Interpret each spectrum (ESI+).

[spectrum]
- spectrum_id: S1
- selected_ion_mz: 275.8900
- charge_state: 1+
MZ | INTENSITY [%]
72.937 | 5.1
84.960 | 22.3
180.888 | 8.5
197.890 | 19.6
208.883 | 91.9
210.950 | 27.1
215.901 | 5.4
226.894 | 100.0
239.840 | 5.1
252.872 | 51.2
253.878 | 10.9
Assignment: Reads as inorganic or metal-containing ion. Retention 12.0 min.

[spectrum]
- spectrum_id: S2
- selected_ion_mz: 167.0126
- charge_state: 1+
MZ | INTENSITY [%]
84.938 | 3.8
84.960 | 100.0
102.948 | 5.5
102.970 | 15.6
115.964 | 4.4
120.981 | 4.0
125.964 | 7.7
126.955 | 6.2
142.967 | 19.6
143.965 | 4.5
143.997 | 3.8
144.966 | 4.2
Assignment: Reads as inorganic or metal-containing ion. Retention 12.0 min.

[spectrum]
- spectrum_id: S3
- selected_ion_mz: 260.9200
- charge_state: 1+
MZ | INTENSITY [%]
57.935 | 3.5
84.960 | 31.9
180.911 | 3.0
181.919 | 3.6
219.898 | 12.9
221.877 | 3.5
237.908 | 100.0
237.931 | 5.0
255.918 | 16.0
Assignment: Reads as inorganic or metal-containing ion. Retention 12.0 min.

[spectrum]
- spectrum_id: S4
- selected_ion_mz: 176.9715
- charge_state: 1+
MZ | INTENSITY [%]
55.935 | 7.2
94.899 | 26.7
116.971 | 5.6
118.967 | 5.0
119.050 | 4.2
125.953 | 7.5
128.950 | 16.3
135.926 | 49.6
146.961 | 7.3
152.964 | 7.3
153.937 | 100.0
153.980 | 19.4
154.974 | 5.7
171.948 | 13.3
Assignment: Reads as inorganic or metal-containing ion. Retention 12.0 min.

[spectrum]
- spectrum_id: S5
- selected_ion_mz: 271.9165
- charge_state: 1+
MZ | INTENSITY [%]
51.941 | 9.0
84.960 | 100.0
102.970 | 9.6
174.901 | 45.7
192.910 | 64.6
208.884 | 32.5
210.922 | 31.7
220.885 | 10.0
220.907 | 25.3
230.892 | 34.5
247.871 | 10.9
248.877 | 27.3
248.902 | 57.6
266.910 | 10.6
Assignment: Reads as inorganic or metal-containing ion. Retention 12.0 min.

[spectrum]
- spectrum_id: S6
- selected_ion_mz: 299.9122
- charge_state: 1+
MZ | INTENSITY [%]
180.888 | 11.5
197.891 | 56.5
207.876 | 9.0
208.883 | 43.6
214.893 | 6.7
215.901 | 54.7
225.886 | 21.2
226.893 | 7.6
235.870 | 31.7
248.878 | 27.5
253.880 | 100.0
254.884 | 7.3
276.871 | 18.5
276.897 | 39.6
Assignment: Reads as inorganic or metal-containing ion. Retention 12.0 min.

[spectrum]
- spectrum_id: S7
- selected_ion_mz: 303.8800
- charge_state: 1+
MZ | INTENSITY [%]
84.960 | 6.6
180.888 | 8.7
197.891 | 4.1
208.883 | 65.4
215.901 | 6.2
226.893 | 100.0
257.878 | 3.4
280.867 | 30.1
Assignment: Reads as inorganic or metal-containing ion. Retention 12.0 min.

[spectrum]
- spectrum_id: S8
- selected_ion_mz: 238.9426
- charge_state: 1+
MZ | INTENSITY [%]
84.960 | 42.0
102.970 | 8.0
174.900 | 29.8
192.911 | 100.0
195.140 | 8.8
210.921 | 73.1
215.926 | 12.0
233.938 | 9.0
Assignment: Reads as inorganic or metal-containing ion. Retention 12.0 min.

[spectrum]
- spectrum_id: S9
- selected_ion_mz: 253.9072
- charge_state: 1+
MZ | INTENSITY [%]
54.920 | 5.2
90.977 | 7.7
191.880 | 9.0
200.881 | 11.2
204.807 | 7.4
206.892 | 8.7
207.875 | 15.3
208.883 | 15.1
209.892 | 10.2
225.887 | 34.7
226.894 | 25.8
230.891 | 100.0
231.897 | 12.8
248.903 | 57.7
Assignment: Reads as inorganic or metal-containing ion. Retention 12.0 min.

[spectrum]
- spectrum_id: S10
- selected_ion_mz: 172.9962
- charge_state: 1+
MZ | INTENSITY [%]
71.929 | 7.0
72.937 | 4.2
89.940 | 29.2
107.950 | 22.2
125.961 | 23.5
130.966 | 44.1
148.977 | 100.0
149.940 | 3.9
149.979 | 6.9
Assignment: Reads as inorganic or metal-containing ion. Retention 12.0 min.

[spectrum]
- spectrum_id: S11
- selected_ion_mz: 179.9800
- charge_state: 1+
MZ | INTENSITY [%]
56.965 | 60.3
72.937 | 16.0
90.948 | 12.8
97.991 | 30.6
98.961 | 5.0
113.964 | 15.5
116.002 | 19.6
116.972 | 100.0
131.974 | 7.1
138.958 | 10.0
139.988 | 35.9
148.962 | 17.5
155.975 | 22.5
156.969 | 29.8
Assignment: Reads as inorganic or metal-containing ion. Retention 12.0 min.

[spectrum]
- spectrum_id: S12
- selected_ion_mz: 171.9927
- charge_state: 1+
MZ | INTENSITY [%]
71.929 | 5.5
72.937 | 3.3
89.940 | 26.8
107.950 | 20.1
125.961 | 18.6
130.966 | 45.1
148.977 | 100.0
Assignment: Reads as inorganic or metal-containing ion. Retention 12.1 min.

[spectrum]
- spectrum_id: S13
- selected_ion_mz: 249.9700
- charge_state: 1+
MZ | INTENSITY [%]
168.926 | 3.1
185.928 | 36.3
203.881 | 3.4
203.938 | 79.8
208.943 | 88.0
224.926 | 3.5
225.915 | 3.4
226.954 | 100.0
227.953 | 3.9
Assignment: Reads as inorganic or metal-containing ion. Retention 12.1 min.

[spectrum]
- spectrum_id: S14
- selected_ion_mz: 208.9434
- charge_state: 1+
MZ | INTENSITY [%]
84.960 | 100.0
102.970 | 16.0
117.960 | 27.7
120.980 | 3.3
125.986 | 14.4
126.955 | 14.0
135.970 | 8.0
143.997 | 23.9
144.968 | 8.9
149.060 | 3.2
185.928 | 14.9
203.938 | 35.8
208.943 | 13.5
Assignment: Reads as inorganic or metal-containing ion. Retention 12.1 min.

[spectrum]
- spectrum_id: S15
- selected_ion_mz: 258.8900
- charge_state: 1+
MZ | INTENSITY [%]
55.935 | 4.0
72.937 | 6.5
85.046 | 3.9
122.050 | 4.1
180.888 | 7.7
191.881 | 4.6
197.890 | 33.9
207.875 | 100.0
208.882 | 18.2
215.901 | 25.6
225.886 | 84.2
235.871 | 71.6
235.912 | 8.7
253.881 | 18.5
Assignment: Reads as inorganic or metal-containing ion. Retention 12.1 min.

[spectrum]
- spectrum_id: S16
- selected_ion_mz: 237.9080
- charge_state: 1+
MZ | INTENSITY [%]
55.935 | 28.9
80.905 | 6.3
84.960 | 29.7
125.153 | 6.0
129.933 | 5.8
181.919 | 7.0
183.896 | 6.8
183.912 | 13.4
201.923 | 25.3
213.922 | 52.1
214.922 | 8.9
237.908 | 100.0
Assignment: Reads as inorganic or metal-containing ion. Retention 12.1 min.

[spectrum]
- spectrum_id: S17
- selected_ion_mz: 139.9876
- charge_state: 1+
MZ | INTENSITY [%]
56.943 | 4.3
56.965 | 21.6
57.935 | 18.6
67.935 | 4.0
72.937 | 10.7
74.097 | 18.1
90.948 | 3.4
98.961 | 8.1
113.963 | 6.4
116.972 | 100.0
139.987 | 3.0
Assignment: Reads as inorganic or metal-containing ion. Retention 12.1 min.

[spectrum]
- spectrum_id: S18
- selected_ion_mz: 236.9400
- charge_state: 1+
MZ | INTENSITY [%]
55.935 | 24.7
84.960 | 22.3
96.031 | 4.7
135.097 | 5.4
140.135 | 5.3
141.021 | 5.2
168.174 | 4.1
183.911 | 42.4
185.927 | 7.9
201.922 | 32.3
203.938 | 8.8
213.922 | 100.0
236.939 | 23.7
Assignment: Reads as inorganic or metal-containing ion. Retention 12.2 min.

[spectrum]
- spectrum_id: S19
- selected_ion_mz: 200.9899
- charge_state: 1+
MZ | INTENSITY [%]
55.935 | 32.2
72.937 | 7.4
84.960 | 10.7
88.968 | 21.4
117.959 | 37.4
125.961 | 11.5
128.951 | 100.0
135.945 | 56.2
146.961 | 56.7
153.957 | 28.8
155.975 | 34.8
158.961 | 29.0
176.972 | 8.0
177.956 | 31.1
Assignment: Reads as inorganic or metal-containing ion. Retention 12.2 min.

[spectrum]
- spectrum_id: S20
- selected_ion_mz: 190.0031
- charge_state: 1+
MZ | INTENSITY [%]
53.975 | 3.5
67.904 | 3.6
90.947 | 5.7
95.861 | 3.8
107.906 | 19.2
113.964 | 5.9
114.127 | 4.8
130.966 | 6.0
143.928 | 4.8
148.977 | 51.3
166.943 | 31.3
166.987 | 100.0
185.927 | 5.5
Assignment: Reads as inorganic or metal-containing ion. Retention 12.2 min.

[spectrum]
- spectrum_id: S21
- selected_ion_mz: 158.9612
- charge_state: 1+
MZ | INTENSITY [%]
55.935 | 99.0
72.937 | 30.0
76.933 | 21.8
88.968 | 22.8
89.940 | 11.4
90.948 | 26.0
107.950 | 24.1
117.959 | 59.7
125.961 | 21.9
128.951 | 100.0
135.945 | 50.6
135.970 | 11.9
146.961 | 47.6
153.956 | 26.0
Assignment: Reads as inorganic or metal-containing ion. Retention 12.2 min.

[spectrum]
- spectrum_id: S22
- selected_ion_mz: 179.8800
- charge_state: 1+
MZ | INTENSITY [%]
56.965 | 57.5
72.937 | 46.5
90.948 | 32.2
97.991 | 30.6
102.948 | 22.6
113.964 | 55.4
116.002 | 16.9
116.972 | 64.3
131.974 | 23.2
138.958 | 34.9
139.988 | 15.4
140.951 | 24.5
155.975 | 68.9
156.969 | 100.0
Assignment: Reads as inorganic or metal-containing ion. Retention 12.2 min.

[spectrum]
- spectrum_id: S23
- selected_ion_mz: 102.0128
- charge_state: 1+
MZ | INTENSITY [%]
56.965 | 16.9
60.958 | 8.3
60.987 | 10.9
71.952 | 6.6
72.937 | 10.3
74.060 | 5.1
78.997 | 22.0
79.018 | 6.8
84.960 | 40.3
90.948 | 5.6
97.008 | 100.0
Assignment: Reads as inorganic or metal-containing ion. Retention 12.2 min.

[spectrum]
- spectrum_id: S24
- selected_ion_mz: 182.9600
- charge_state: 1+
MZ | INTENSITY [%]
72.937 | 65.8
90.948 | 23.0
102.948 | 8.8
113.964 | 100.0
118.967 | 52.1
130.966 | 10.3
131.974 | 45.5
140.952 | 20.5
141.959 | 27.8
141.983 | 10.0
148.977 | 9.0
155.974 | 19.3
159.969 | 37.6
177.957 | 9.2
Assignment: Reads as inorganic or metal-containing ion. Retention 12.3 min.

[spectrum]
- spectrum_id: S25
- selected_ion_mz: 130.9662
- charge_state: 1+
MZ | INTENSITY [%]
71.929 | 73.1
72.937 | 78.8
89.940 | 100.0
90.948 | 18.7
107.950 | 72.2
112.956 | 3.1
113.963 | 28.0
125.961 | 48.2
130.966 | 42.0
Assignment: Reads as inorganic or metal-containing ion. Retention 12.3 min.

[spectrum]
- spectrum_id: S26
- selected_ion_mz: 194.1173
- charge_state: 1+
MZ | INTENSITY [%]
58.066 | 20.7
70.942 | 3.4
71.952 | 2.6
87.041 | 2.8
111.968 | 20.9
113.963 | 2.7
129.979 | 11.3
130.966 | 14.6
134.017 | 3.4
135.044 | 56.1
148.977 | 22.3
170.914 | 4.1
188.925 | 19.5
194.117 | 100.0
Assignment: Tentatively (4-carboxyphenyl)methyl-trimethylazanium, C[N+](C)(C)Cc1ccc(C(=O)O)cc1 (C11H16NO2, [M]+). Retention 12.3 min.

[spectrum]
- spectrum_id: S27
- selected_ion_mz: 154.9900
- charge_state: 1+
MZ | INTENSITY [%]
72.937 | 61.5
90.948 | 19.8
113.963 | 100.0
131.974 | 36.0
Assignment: Reads as inorganic or metal-containing ion. Retention 12.3 min.

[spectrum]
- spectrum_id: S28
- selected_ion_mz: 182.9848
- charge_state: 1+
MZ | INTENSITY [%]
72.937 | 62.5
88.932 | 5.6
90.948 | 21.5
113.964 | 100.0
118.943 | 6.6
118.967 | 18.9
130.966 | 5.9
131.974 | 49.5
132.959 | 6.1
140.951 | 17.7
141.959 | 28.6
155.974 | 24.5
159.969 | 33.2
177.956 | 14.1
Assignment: Reads as inorganic or metal-containing ion. Retention 12.3 min.

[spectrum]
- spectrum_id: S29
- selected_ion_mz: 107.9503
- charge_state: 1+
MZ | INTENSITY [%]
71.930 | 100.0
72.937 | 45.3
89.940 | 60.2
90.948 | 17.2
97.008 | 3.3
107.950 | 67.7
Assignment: Reads as inorganic or metal-containing ion. Retention 12.4 min.

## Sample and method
Organism: Mus musculus
Instrument: Q Exactive
Study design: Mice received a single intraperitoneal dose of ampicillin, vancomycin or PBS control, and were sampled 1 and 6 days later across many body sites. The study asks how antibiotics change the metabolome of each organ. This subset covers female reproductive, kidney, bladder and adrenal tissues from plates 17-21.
Run details: extract: methanol-water (1:1); sex: female; method: C18 reverse phase, positive ESI, Q Exactive; material: uterus
Data set: ABX 3D Mouse Plates 17-21
Repository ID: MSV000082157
